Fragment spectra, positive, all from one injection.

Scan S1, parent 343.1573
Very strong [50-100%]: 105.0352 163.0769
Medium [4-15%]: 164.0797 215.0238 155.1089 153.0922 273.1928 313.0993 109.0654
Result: Tentatively Di(propylene glycol) dibenzoate, CC(COCC(C)OC(=O)c1ccccc1)OC(=O)c1ccccc1 (C20H22O5, [M+H]+). Confidence 0.60. tR 4.5 min.
Possible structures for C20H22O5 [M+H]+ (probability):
  Di(propylene glycol) dibenzoate, CC(COCC(C)OC(=O)c1ccccc1)OC(=O)c1ccccc1 60%
  2-(2-benzoyloxypropoxy)propyl benzoate, CC(COC(=O)c1ccccc1)OCC(C)OC(=O)c1ccccc1 11%
  3-(3-benzoyloxypropoxy)propyl benzoate, O=C(OCCCOCCCOC(=O)c1ccccc1)c1ccccc1 10%
  2-(1-benzoyloxypropan-2-yloxy)propyl benzoate, CC(COC(=O)c1ccccc1)OC(C)COC(=O)c1ccccc1 9%
  none of these 10%
Assigned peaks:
  m/z 105.0352 C7H5O+
  m/z 109.0654 C7H9O+
  m/z 153.0922 C9H13O2+ loss of C11H10O3
  m/z 155.1089 C9H15O2+ loss of C11H8O3
  m/z 163.0769 C10H11O2+ loss of C10H12O3

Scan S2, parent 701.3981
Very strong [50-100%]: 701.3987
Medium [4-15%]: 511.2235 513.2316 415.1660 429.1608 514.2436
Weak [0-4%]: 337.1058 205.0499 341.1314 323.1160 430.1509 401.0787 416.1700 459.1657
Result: [M+Na]+ of C30H62O16, probably HO-PEG15-OH, OCCOCCOCCOCCOCCOCCOCCOCCOCCOCCOCCOCCOCCOCCOCCO. This ion alone may not settle the call. Confidence 0.88. tR 3.6 min.
Assigned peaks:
  m/z 323.1160 C16H19O7+
  m/z 429.1608 C14H30NaO13+
  m/z 459.1657 C15H32NaO14+
  m/z 511.2235 C18H39O16+ loss of C12H23Na
  m/z 701.3987 C30H62NaO16+ precursor

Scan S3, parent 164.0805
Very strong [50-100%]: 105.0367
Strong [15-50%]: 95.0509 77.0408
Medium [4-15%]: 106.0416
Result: Best ion formula, uncertain: C10H11O2+. What was isolated is the M+1 isotope of that ion. tR 4.5 min.

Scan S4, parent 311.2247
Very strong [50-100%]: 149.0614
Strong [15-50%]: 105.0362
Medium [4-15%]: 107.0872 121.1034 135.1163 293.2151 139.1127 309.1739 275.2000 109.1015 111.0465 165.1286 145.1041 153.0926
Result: Ion formula C18H31O4+; adduct and structure open. A better scan would help confirm this. Confidence 0.96. tR 4.9 min.
Assigned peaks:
  m/z 107.0872 C8H11+
  m/z 109.1015 C8H13+
  m/z 135.1163 C10H15+ loss of C8H16O4
  m/z 139.1127 C9H15O+ loss of C9H16O3
  m/z 149.0614 C9H9O2+ loss of C9H22O2
  m/z 153.0926 C9H13O2+ loss of C9H18O2
  m/z 165.1286 C11H17O+ loss of C7H14O3
  m/z 275.2000 C18H27O2+ loss of 2 H2O
  m/z 293.2151 C18H29O3+ loss of H2O

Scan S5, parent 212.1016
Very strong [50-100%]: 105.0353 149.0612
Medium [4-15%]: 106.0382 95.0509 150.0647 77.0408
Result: Tentatively 2-(2-Hydroxyethoxy)ethyl benzoate, O=C(OCCOCCO)c1ccccc1 (C11H14O4, [M+H]+). What was isolated is the M+1 isotope of that ion. Confidence 0.57. tR 3.7 min.

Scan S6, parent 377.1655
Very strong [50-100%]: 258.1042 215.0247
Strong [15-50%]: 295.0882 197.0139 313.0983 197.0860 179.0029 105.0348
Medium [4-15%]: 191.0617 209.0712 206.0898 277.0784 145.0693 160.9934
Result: Tentative formulas, best first: C18H25N4O3S+ (98% of fragment height). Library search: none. tR 4.6 min.

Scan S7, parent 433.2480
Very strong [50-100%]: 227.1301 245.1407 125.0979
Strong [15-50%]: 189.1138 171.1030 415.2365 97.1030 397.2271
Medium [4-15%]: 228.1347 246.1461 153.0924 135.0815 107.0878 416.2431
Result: Probably not a sample metabolite as such: magnesium adduct ion, MgC18H39N3O5S+. Confidence 0.54. tR 4.9 min.

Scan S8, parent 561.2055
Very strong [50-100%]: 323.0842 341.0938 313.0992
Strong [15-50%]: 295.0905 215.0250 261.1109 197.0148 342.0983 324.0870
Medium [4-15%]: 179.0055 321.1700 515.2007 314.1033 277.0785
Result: Tentative formulas, best first: C27H33N2O11+ (100% of fragment height). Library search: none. tR 4.6 min.

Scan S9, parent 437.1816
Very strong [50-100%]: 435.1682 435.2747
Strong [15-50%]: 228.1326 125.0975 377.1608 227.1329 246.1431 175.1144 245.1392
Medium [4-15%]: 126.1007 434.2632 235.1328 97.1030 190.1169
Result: Best ion formula, uncertain: C20H30NaO9+. A better scan would help confirm this. Much of the strong signal is not assigned to this ion. tR 4.8 min.

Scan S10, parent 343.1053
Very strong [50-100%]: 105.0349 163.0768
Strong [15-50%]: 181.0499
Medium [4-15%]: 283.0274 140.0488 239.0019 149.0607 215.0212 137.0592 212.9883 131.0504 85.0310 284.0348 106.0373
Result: Likely formula C15H20O10 ([M+H-H2O]+, ion C15H19O9+). A better scan would help confirm this. Confidence 0.78. tR 3.7 min.
Possible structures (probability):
  COc1cc(C(=O)OCC2OC(O)C(O)C(O)C2O)cc(OC)c1O as [M+H-H2O]+ 49%
  Benzoic acid + 1O, 2MeO, O-Hex, COc1cc(C(=O)OC2OC(CO)C(O)C(O)C2O)cc(OC)c1O as [M+H-H2O]+ 8%
  COc1cc2cc(OC)c1OC1OC(COC2=O)C(O)C(O)C1O as [M+H]+ 3%
  none of these 40%
Assigned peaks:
  m/z 105.0349 C7H5O+
  m/z 131.0504 C9H7O+
  m/z 137.0592 C8H9O2+
  m/z 149.0607 C9H9O2+ loss of C6H10O7
  m/z 163.0768 C10H11O2+ loss of C5H8O7
  m/z 181.0499 C9H9O4+ loss of C6H10O5
  m/z 215.0212 C8H7O7+ loss of C7H12O2

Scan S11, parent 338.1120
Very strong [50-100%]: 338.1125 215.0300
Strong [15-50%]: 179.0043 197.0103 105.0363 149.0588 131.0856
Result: Tentatively Diethylene glycol dibenzoate, O=C(OCCOCCOC(=O)c1ccccc1)c1ccccc1 (C18H18O5, [M+Na]+). What was isolated is the M+1 isotope of that ion. Confidence 0.56. tR 4.8 min.

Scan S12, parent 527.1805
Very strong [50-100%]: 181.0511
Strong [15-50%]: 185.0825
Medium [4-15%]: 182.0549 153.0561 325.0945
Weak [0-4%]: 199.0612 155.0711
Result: [M+H]+ of C24H30O13; a weak lead is COc1cc(C(=O)OCC2OC(Oc3cc(OC)c(OC)c(OC)c3)C(O)C(O)C2O)cc(OC)c1O or something close to it. Confidence 0.53. tR 3.7 min.
Possible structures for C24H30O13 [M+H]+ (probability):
  COc1cc(C(=O)OCC2OC(Oc3cc(OC)c(OC)c(OC)c3)C(O)C(O)C2O)cc(OC)c1O 12%
  COc1cc(OC)c(OC2OC(COC(=O)c3cc(OC)c(O)c(OC)c3)C(O)C(O)C2O)c(OC)c1 (in silico) 4%
  none of these 84%
Assigned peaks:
  m/z 153.0561 C8H9O3+
  m/z 181.0511 C9H9O4+
  m/z 185.0825 C9H13O4+
  m/z 325.0945 C15H17O8+

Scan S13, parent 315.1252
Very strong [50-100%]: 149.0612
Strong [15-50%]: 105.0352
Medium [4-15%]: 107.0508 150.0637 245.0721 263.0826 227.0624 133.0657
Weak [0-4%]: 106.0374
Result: Likely Diethylene glycol dibenzoate, O=C(OCCOCCOC(=O)c1ccccc1)c1ccccc1 or a close isomer (C18H18O5, [M+H]+). Confidence 0.87. tR 3.6 min.
Possible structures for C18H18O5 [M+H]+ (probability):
  Diethylene glycol dibenzoate, O=C(OCCOCCOC(=O)c1ccccc1)c1ccccc1 47%
  none of these 53%
Assigned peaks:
  m/z 105.0352 C7H5O+
  m/z 107.0508 C7H7O+
  m/z 133.0657 C9H9O+ loss of C9H10O4
  m/z 149.0612 C9H9O2+ loss of C9H10O3

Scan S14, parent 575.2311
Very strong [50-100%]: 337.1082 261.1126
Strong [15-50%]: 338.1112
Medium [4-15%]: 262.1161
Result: Best ion formula, uncertain: C31H36NaO9+. Confidence 0.60. tR 4.7 min.

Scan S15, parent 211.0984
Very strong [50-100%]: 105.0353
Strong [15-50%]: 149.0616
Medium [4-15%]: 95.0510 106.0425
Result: [M+H]+ of C11H14O4, probably 2-(2-Hydroxyethoxy)ethyl benzoate, O=C(OCCOCCO)c1ccccc1. Confidence 0.75. tR 4.1 min.
Possible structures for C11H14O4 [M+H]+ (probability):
  2-(2-Hydroxyethoxy)ethyl benzoate, O=C(OCCOCCO)c1ccccc1 75%
  none of these 25%
Assigned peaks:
  m/z 95.0510 C6H7O+ loss of C5H8O3
  m/z 105.0353 C7H5O+ benzoyl
  m/z 149.0616 C9H9O2+ (*CCOC(=O)c1ccccc1)

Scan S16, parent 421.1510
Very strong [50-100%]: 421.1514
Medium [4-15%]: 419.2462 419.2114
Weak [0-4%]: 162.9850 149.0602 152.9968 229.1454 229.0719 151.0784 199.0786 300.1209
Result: Best ion formula, uncertain: C19H26NaO9+. A better scan would help confirm this. tR 4.5 min.

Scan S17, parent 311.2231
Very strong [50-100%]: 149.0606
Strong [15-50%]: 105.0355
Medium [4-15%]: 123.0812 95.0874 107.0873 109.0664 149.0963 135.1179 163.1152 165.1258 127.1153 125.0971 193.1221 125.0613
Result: Best ion formula, uncertain: C18H31O4+. Confidence 0.72. tR 4.4 min.
Assigned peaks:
  m/z 95.0874 C7H11+
  m/z 105.0355 C7H5O+
  m/z 107.0873 C8H11+
  m/z 109.0664 C7H9O+
  m/z 123.0812 C8H11O+ loss of C10H20O3
  m/z 125.0613 C7H9O2+ loss of C11H22O2
  m/z 125.0971 C8H13O+ loss of C10H18O3
  m/z 135.1179 C10H15+ loss of C8H16O4
  m/z 149.0606 C9H9O2+ loss of C9H22O2
  m/z 149.0963 C10H13O+ loss of C8H18O3
  m/z 165.1258 C11H17O+ loss of C7H14O3
  m/z 193.1221 C12H17O2+ loss of C6H14O2

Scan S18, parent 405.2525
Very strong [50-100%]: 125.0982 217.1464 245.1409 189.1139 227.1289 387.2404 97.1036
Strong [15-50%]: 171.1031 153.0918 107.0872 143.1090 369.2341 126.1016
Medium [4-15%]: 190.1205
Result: Best ion formula, uncertain: C20H37O8+. tR 4.7 min.
Assigned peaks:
  m/z 107.0872 C8H11+
  m/z 125.0982 C8H13O+
  m/z 153.0918 C9H13O2+
  m/z 171.1031 C9H15O3+
  m/z 189.1139 C9H17O4+
  m/z 217.1464 C11H21O4+ loss of C9H16O4
  m/z 227.1289 C12H19O4+ loss of C8H18O4
  m/z 245.1409 C12H21O5+ loss of C8H16O3
  m/z 387.2404 C20H35O7+ loss of H2O

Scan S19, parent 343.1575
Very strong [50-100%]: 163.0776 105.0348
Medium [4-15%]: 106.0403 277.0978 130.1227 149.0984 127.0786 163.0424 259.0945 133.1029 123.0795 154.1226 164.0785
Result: Ion formula C20H23O5+; adduct and structure open. A better scan would help confirm this. tR 4.0 min.

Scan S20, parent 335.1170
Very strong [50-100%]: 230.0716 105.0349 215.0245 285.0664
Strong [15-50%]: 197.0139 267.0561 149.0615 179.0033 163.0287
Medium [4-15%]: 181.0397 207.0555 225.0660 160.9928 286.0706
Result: Likely metal adduct ion. Confidence 0.66. tR 3.7 min.

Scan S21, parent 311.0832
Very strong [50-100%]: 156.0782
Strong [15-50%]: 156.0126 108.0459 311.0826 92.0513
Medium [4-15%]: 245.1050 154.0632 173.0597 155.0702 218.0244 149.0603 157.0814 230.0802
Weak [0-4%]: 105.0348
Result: [M+H]+ of C12H14N4O4S, probably Sulfadimethoxine, COc1cc(NS(=O)(=O)c2ccc(N)cc2)nc(OC)n1. Confidence 0.79. tR 3.9 min.
Possible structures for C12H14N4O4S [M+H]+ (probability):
  Sulfadimethoxine, COc1cc(NS(=O)(=O)c2ccc(N)cc2)nc(OC)n1 79%
  sulphamoprine, COc1cc(OC)nc(NS(=O)(=O)c2ccc(N)cc2)n1 9%
  Sulfadoxine, COc1ncnc(NS(=O)(=O)c2ccc(N)cc2)c1OC 5%
  none of these 7%
Assigned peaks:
  m/z 108.0459 C6H6NO+
  m/z 149.0603 C9H9O2+ loss of C3H6N4O2S
  m/z 155.0702 C8H11O3+ loss of C4H4N4OS
  m/z 156.0126 C6H6NO2S+ (*S(=O)(=O)c1ccc(N)cc1)
  m/z 218.0244 C6H8N3O4S+ (*S(=O)(=O)Nc1cc(OC)nc(OC)n1)
  m/z 245.1050 C12H13N4O2+ loss of H2O2S
  m/z 311.0826 C12H15N4O4S+ precursor

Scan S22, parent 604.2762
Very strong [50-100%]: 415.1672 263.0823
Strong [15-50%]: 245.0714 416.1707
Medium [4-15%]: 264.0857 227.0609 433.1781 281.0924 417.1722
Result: Likely formula C30H39N5O7 ([M+Na]+, ion C30H39N5NaO7+). This ion alone may not settle the call. Confidence 0.75. tR 3.5 min.

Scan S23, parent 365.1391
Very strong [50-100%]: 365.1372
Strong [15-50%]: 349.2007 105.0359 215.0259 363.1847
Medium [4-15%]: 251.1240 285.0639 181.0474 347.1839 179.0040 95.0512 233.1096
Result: Best ion formula, uncertain: C20H22NaO5+. A better scan would help confirm this. tR 3.8 min.

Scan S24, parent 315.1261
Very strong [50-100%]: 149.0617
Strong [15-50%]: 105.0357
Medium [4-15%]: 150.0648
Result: Likely Diethylene glycol dibenzoate, O=C(OCCOCCOC(=O)c1ccccc1)c1ccccc1 or a close isomer (C18H18O5, [M+H]+). Confidence 0.89. tR 4.7 min.
Possible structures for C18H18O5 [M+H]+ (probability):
  Diethylene glycol dibenzoate, O=C(OCCOCCOC(=O)c1ccccc1)c1ccccc1 48%
  none of these 52%
Assigned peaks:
  m/z 149.0617 C9H9O2+ loss of C9H10O3

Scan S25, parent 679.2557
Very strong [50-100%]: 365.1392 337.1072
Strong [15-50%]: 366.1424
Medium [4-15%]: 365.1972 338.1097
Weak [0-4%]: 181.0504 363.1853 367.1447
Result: Tentative formulas, best first: C40H39O10+ (94% of fragment height). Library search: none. tR 4.1 min.

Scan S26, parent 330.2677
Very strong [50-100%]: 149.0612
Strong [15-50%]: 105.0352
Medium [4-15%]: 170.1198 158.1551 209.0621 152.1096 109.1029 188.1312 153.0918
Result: Best ion formula, uncertain: C18H36NO4+. Confidence 0.51. tR 4.6 min.
Assigned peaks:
  m/z 105.0352 C7H5O+
  m/z 109.1029 C8H13+
  m/z 149.0612 C9H9O2+ loss of C9H27NO2
  m/z 153.0918 C9H13O2+ loss of C9H23NO2
  m/z 158.1551 C9H20NO+ loss of C9H16O3
  m/z 170.1198 C9H16NO2+ loss of C9H20O2

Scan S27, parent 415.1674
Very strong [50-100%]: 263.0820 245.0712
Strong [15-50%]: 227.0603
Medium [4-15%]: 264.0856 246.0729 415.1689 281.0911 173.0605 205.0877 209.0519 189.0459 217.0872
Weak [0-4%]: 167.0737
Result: Tentative formulas, best first: C22H27N2O4S+ (97% of fragment height). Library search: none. tR 3.5 min.

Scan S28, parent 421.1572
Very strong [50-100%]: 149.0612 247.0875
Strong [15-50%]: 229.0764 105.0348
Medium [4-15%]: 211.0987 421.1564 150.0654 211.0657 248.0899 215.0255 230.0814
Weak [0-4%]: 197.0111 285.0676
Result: Tentative formulas, best first: C15H25N4O10+ (96% of fragment height). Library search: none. tR 3.8 min.

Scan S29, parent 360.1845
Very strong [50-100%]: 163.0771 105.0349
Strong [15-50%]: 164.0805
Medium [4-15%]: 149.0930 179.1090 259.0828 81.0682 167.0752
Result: Tentatively Di(propylene glycol) dibenzoate, CC(COCC(C)OC(=O)c1ccccc1)OC(=O)c1ccccc1 (C20H22O5, [M+NH4]+). Confidence 0.62. tR 4.0 min.
Possible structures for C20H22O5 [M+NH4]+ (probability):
  Di(propylene glycol) dibenzoate, CC(COCC(C)OC(=O)c1ccccc1)OC(=O)c1ccccc1 62%
  2-(2-benzoyloxypropoxy)propyl benzoate, CC(COC(=O)c1ccccc1)OCC(C)OC(=O)c1ccccc1 14%
  2-(1-benzoyloxypropan-2-yloxy)propyl benzoate, CC(COC(=O)c1ccccc1)OC(C)COC(=O)c1ccccc1 6%
  3-(3-benzoyloxypropoxy)propyl benzoate, O=C(OCCCOCCCOC(=O)c1ccccc1)c1ccccc1 4%
  none of these 14%
Assigned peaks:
  m/z 81.0682 C6H9+
  m/z 105.0349 C7H5O+
  m/z 163.0771 C10H11O2+ loss of C10H15NO3
  m/z 179.1090 C11H15O2+ loss of C9H11NO3

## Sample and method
Species: Homo sapiens
Acquired on: maXis
Preparation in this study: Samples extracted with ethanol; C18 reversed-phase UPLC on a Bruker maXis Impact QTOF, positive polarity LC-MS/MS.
Method: C18 RP-UPLC maXis Impact positive mode
Clinical group: healthy late preterm infant
Material: skin swab
Repository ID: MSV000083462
